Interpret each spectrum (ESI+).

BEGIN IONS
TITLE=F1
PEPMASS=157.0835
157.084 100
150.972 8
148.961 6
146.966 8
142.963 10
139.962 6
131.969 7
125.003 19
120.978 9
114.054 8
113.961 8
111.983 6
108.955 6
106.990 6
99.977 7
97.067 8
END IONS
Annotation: Ion formula probably C6H14NaO3+. The call may need more than this one scan. Observed at 105 s.

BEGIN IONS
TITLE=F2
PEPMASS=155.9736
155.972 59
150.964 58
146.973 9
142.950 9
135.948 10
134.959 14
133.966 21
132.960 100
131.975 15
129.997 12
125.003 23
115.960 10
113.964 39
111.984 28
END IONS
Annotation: Reads as inorganic or metal-containing ion. Observed at 227 s.

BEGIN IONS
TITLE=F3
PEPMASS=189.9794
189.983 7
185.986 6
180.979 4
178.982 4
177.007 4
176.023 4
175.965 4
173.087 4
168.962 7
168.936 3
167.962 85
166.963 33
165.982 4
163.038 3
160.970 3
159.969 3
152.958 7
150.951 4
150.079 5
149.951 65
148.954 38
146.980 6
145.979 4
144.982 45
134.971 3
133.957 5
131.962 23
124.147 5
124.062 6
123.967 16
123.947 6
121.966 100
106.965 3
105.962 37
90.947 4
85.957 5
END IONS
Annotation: Reads as inorganic or metal-containing ion. Observed at 120 s.

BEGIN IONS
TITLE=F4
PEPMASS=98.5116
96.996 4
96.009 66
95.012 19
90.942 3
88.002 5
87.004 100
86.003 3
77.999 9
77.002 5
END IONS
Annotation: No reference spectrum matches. No confident formula. Observed at 183 s.

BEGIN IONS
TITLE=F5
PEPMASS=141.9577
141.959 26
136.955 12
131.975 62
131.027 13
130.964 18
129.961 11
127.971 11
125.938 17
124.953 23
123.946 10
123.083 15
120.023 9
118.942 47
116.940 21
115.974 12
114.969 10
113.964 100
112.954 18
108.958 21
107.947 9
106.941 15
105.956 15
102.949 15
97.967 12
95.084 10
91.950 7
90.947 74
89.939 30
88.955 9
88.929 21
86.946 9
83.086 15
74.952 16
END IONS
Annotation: Reads as inorganic or metal-containing ion. Observed at 85 s.

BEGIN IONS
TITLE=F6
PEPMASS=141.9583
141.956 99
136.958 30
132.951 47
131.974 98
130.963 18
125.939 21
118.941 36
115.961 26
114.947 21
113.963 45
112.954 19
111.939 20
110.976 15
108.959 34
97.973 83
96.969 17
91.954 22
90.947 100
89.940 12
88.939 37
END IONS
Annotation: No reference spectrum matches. No confident formula. Losses from the precursor: HCN to 114.947, CO to 113.963. Observed at 183 s.

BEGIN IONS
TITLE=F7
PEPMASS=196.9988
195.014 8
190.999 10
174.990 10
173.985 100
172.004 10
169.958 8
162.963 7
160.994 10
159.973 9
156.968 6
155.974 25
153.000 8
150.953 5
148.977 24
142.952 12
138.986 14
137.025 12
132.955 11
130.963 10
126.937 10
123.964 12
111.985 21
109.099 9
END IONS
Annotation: Reads as inorganic or metal-containing ion. This scan alone may not settle the call. Observed at 111 s.

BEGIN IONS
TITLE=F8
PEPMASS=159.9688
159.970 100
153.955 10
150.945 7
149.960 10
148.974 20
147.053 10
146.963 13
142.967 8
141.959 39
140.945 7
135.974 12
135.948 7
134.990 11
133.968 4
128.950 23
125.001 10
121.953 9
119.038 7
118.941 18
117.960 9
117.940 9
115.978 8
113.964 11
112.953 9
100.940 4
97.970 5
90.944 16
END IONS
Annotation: Ion formula probably C4H2NO4S+. The call may need more than this one scan. Observed at 146 s.

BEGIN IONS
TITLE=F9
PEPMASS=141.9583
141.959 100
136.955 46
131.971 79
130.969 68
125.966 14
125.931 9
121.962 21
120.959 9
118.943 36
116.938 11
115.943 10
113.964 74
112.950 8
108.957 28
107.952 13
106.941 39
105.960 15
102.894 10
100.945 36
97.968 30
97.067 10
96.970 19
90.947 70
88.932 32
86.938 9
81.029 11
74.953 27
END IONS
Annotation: Reads as inorganic or metal-containing ion. Observed at 116 s.

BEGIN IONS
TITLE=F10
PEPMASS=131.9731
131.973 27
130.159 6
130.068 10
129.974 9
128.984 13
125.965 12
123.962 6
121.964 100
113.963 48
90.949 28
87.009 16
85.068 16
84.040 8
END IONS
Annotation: Likely iron adduct ion: FeC2H6NO2+. Observed at 21 s.

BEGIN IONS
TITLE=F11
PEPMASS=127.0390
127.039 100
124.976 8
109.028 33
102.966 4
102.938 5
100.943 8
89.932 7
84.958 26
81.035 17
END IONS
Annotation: Composition C6H7O3+; not identified further. Observed at 28 s.

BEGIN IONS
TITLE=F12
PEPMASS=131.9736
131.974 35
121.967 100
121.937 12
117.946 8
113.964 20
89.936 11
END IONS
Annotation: Likely iron adduct ion: FeC2H6NO2+. This scan alone may not settle the call. Observed at 88 s.

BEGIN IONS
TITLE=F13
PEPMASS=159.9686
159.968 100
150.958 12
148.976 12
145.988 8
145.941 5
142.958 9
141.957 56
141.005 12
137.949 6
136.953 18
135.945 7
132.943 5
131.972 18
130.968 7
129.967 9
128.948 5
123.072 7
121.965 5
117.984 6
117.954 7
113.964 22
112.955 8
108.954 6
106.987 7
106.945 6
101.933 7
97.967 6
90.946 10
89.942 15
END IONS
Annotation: Ion formula probably C4H2NO4S+. The call may need more than this one scan. Observed at 104 s.

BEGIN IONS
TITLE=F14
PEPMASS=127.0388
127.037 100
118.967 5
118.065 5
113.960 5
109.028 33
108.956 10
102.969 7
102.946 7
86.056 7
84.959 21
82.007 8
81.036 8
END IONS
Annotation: Ion formula probably C6H7O3+. The call may need more than this one scan. Observed at 62 s.

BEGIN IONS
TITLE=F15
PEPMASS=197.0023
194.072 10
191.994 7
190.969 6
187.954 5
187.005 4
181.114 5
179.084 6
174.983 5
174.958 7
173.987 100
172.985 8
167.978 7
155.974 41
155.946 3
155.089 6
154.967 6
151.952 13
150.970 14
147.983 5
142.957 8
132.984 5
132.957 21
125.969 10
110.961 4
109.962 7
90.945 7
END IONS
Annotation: Reads as inorganic or metal-containing ion. Observed at 171 s.

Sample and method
Mass spectrometer: maXis 4G
Run type: pooled QC
Dataset: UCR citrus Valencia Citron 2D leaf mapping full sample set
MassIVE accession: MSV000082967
